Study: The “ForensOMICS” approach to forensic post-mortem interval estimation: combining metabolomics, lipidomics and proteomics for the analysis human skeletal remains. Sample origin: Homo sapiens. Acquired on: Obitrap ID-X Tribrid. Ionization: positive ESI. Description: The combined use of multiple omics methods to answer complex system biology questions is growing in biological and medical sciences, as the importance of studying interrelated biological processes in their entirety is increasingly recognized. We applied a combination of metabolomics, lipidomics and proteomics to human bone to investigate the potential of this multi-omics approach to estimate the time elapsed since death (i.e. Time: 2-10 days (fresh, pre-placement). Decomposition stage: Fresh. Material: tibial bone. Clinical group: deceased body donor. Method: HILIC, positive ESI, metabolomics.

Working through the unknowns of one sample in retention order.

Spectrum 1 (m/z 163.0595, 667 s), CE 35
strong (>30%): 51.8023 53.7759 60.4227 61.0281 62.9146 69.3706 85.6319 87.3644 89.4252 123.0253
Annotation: Ion formula C6H11O5+; adduct and structure open. Some main peaks are unassigned, so the spectrum may be mixed. The spectrum may be mixed.

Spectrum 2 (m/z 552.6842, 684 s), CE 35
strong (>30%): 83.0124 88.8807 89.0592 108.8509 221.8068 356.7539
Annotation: Likely inorganic or metal-containing ion. The spectrum may be mixed.

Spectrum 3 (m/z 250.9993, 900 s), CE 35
strong (>30%): 59.0488 [C3H7O+] 98.9836
medium (5-30%): 79.0858 191.0157 192.0980 214.7909
Annotation: Tentatively Bis-(1-chloro-2-propyl) phosphate, CC(CCl)OP(=O)(O)OC(C)CCl (C6H13Cl2O4P, [M+H]+). The spectrum may be mixed.
Structure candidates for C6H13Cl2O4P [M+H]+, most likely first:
- Bis-(1-chloro-2-propyl) phosphate, CC(CCl)OP(=O)(O)OC(C)CCl 0.65
- something else 0.35
